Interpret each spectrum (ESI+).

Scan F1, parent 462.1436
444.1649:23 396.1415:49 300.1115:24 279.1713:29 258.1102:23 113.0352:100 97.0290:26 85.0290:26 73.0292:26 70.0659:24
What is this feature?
Fragments with one fitting formula: 113.0352 C4H5N2O2+, 97.0290 C5H5O2+, 85.0290 C4H5O2+, 73.0292 C3H5O2+, 70.0659 C4H8N+. Elutes at 3.3 min.

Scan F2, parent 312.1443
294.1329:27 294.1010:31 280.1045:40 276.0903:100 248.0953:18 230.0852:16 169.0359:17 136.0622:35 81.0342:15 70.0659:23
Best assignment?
Fragments with one fitting formula: 136.0622 C5H6N5+, 81.0342 C5H5O+, 70.0659 C4H8N+. Elutes at 3.3 min.

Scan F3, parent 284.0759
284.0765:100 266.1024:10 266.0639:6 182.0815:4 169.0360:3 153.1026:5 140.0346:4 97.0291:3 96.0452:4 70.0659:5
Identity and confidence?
Ion formula probably C12H14NO7+. Estimated probability 0.56. Elutes at 3.3 min.
Peaks:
- m/z 70.0659 C4H8N+
- m/z 96.0452 C5H6NO+
- m/z 97.0291 C5H5O2+
- m/z 140.0346 C6H6NO3+
- m/z 169.0360 C4H9O7+
- m/z 182.0815 C9H12NO3+
- m/z 284.0765 C12H14NO7+ precursor

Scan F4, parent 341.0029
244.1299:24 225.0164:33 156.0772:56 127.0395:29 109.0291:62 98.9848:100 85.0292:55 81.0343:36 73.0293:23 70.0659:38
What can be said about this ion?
Fragments with one fitting formula: 127.0395 C6H7O3+, 109.0291 C6H5O2+, 85.0292 C4H5O2+, 81.0343 C5H5O+, 73.0293 C3H5O2+, 70.0659 C4H8N+. Elutes at 3.3 min.

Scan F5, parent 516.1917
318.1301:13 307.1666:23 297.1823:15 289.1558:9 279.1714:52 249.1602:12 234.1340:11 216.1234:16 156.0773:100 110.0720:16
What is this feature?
Fragments with one fitting formula: 156.0773 C6H10N3O2+, 110.0720 C5H8N3+. Elutes at 3.4 min.

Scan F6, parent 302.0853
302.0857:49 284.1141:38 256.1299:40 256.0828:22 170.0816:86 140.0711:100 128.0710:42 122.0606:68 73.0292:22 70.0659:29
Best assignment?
Fragments with one fitting formula: 170.0816 C8H12NO3+, 140.0711 C7H10NO2+, 128.0710 C6H10NO2+, 122.0606 C7H8NO+, 73.0292 C3H5O2+, 70.0659 C4H8N+. Ranked ion formulas (unconfirmed): C16H16NO3S+ 0.12; C10H17NNaO8+ 0.09. Elutes at 3.4 min.

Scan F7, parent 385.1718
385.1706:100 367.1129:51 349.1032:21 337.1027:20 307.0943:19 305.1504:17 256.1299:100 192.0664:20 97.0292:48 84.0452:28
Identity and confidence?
Neutral losses: C5H7NO3 to 256.1299. Fragments with one fitting formula: 97.0292 C5H5O2+, 84.0452 C4H6NO+. Elutes at 3.4 min.

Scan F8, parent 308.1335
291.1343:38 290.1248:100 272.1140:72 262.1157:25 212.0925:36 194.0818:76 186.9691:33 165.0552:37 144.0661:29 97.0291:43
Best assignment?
Ion formula probably C12H22NO8+. This scan alone may not settle the call. Estimated probability 0.70. Elutes at 3.4 min.
Peaks:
- m/z 97.0291 C5H5O2+
- m/z 144.0661 C6H10NO3+
- m/z 165.0552 C9H9O3+
- m/z 194.0818 C10H12NO3+
- m/z 212.0925 C10H14NO4+ loss of C2H8O4
- m/z 272.1140 C12H18NO6+ loss of 2 H2O
- m/z 290.1248 C12H20NO7+ loss of H2O

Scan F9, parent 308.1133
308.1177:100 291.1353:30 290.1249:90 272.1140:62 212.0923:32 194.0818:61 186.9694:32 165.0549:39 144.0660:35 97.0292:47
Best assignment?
Fragments with one fitting formula: 144.0660 C6H10NO3+, 97.0292 C5H5O2+. Elutes at 3.4 min.

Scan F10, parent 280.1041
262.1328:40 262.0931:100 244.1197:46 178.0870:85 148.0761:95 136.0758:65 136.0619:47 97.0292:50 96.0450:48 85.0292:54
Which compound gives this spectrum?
Fragments with one fitting formula: 136.0758 C8H10NO+, 136.0619 C5H6N5+, 97.0292 C5H5O2+, 96.0450 C5H6NO+, 85.0292 C4H5O2+. Elutes at 3.4 min.

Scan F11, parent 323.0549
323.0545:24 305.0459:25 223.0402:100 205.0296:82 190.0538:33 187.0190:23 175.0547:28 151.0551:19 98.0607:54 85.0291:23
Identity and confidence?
Neutral losses: H2O to 305.0459. Fragments with one fitting formula: 151.0551 C12H7+, 98.0607 C5H8NO+, 85.0291 C4H5O2+. Ranked ion formulas (unconfirmed): C10H17N2O6P2+ 0.11. Elutes at 3.4 min.

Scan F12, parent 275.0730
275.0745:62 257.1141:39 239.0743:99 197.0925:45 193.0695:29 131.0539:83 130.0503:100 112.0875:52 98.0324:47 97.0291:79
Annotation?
Fragments with one fitting formula: 97.0291 C5H5O2+. Elutes at 3.4 min.

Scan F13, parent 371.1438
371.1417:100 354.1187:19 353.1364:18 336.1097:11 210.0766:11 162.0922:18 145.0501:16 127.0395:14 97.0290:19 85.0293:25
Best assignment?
Neutral losses: NH3 to 354.1187. Fragments with one fitting formula: 145.0501 C6H9O4+, 127.0395 C6H7O3+, 97.0290 C5H5O2+, 85.0293 C4H5O2+. Elutes at 3.4 min.

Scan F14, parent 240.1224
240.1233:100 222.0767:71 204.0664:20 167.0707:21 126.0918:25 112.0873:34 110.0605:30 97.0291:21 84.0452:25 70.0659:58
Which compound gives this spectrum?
Ion formula probably C12H18NO4+. Estimated probability 0.52. Elutes at 3.4 min.
Peaks:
- m/z 70.0659 C4H8N+
- m/z 84.0452 C4H6NO+
- m/z 97.0291 C5H5O2+
- m/z 110.0605 C6H8NO+
- m/z 126.0918 C7H12NO+
- m/z 167.0707 C9H11O3+ loss of C3H7NO
- m/z 240.1233 C12H18NO4+ precursor

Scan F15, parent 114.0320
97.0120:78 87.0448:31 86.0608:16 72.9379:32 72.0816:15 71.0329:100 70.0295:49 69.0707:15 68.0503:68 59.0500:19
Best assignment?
Fragments with one fitting formula: 70.0295 C3H4NO+. Elutes at 3.4 min.

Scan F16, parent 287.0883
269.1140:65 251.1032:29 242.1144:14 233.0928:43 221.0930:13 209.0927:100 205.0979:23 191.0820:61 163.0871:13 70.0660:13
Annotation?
Likely calcium adduct ion: CaC8H20N2O5Na+. Estimated probability 0.54. Elutes at 3.4 min.

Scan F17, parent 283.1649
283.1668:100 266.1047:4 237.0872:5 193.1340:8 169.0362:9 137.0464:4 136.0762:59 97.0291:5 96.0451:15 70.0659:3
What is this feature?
Ion formula probably C14H23N2O4+. Estimated probability 0.86. Elutes at 3.4 min.
Peaks:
- m/z 70.0659 C4H8N+
- m/z 96.0451 C5H6NO+
- m/z 97.0291 C5H5O2+
- m/z 136.0762 C8H10NO+
- m/z 193.1340 C11H17N2O+ loss of C3H6O3
- m/z 283.1668 C14H23N2O4+ precursor

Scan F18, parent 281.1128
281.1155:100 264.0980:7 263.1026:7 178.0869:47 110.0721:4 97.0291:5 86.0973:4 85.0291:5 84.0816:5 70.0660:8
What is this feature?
Ion formula probably C13H17N2O5+. Estimated probability 0.72. Elutes at 3.4 min.
Peaks:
- m/z 70.0660 C4H8N+
- m/z 84.0816 C5H10N+
- m/z 85.0291 C4H5O2+
- m/z 86.0973 C5H12N+
- m/z 97.0291 C5H5O2+
- m/z 178.0869 C10H12NO2+
- m/z 281.1155 C13H17N2O5+ precursor

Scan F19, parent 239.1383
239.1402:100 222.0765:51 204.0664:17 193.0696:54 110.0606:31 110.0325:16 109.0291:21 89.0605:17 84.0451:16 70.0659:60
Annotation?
Fragments with one fitting formula: 110.0606 C6H8NO+, 109.0291 C6H5O2+, 89.0605 C4H9O2+, 84.0451 C4H6NO+, 70.0659 C4H8N+. Elutes at 3.4 min.

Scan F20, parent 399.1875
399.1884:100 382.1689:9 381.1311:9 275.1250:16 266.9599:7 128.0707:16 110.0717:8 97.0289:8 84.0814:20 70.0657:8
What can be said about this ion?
Ion formula probably C17H27N4O7+. Estimated probability 0.63. Elutes at 3.4 min.
Peaks:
- m/z 70.0657 C4H8N+
- m/z 84.0814 C5H10N+
- m/z 97.0289 C5H5O2+
- m/z 110.0717 C5H8N3+
- m/z 128.0707 C6H10NO2+
- m/z 275.1250 C11H19N2O6+
- m/z 399.1884 C17H27N4O7+ precursor

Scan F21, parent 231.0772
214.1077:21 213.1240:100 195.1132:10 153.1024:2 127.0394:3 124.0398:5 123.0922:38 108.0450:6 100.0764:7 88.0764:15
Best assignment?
Fragments with one fitting formula: 124.0398 C6H6NO2+, 108.0450 C6H6NO+. Elutes at 3.4 min.

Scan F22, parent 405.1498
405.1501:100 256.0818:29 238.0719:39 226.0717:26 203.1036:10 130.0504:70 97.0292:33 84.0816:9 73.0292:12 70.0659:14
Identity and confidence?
Ranked ion formulas (unconfirmed): C16H25N2O10+ 0.73. Top candidate: [M+H]+ of C16H24N2O10. Under C16H25N2O10+: peaks explained: 256.0818 C11H14NO6+, 238.0719 C11H12NO5+, 226.0717 C10H12NO5+, 203.1036 C8H15N2O4+, 130.0504 C5H8NO3+, 97.0292 C5H5O2+, 84.0816 C5H10N+, 73.0292 C3H5O2+, 70.0659 C4H8N+. Elutes at 3.4 min.

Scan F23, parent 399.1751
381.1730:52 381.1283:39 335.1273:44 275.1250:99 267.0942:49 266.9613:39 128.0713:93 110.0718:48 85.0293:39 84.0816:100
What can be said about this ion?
Fragments with one fitting formula: 128.0713 C6H10NO2+, 110.0718 C5H8N3+, 85.0293 C4H5O2+, 84.0816 C5H10N+. Elutes at 3.4 min.

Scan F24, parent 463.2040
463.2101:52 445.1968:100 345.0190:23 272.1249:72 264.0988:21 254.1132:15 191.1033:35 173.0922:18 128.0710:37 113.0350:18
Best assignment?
Neutral losses: H2O to 445.1968. Fragments with one fitting formula: 128.0710 C6H10NO2+, 113.0350 C4H5N2O2+. Elutes at 3.4 min.

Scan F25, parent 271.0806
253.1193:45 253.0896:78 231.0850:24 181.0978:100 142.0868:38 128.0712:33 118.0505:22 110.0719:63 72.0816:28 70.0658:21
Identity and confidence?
Fragments with one fitting formula: 128.0712 C6H10NO2+, 118.0505 C4H8NO3+, 110.0719 C5H8N3+, 70.0658 C4H8N+. Elutes at 3.4 min.

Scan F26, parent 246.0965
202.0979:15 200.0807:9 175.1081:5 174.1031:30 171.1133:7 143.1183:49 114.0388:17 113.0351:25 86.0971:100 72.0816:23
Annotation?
Fragments with one fitting formula: 113.0351 C4H5N2O2+, 86.0971 C5H12N+, 72.0816 C4H10N+. Elutes at 3.5 min.

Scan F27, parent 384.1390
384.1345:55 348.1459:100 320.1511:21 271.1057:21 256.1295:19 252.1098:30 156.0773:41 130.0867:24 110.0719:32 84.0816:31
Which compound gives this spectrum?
Fragments with one fitting formula: 156.0773 C6H10N3O2+, 130.0867 C6H12NO2+, 110.0719 C5H8N3+, 84.0816 C5H10N+. Elutes at 3.5 min.

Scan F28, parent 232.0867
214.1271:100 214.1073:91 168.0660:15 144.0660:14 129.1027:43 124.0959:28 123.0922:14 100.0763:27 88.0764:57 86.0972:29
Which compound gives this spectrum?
Fragments with one fitting formula: 129.1027 C6H13N2O+, 123.0922 C7H11N2+, 100.0763 C5H10NO+, 88.0764 C4H10NO+, 86.0972 C5H12N+. Elutes at 3.5 min.

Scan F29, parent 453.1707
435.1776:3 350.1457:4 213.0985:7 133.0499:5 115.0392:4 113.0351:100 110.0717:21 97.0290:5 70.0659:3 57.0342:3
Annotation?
Ion formula probably C17H29N2O12+. This ion alone may not settle the call. Estimated probability 0.80. Elutes at 3.5 min.
Peaks:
- m/z 97.0290 C5H5O2+
- m/z 113.0351 C4H5N2O2+
- m/z 133.0499 C5H9O4+
- m/z 213.0985 C7H17O7+

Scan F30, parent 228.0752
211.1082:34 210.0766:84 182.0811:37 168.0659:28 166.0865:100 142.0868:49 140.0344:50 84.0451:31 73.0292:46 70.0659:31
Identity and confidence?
Fragments with one fitting formula: 168.0659 C8H10NO3+, 84.0451 C4H6NO+, 73.0292 C3H5O2+, 70.0659 C4H8N+. Elutes at 3.5 min.

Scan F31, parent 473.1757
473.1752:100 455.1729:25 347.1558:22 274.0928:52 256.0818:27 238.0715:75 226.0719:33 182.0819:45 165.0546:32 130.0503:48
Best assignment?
Fragments with one fitting formula: 130.0503 C5H8NO3+. Elutes at 3.5 min.

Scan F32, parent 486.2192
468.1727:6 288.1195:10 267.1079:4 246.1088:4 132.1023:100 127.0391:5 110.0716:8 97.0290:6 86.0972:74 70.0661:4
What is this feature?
Fragments with one fitting formula: 132.1023 C6H14NO2+, 110.0716 C5H8N3+, 97.0290 C5H5O2+, 86.0972 C5H12N+. Ranked ion formulas (unconfirmed): C20H32N5O9+ 0.10. Elutes at 3.5 min.

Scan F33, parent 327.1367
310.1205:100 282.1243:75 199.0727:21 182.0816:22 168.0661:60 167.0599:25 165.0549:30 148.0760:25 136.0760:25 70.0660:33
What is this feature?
Fragments with one fitting formula: 168.0661 C8H10NO3+, 136.0760 C8H10NO+, 70.0660 C4H8N+. Elutes at 3.5 min.

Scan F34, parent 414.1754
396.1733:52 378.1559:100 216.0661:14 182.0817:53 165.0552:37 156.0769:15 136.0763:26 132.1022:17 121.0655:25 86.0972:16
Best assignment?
Likely formula C19H27NO9 ([M+H]+, ion C19H28NO9+). Estimated probability 0.85. Elutes at 3.5 min.
Peaks:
- m/z 86.0972 C5H12N+
- m/z 121.0655 C8H9O+
- m/z 132.1022 C6H14NO2+
- m/z 136.0763 C8H10NO+
- m/z 165.0552 C9H9O3+
- m/z 182.0817 C9H12NO3+
- m/z 216.0661 C12H10NO3+
- m/z 378.1559 C19H24NO7+ loss of 2 H2O

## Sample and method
Source given for the study: cereal vinegar sediment (food)
Acquired on: Q Exactive HF-X
Sample metadata: material: cereal vinegar sediment; extract: 80% methanol; method: positive mode, HSS T3, Q Exactive HF-X
Data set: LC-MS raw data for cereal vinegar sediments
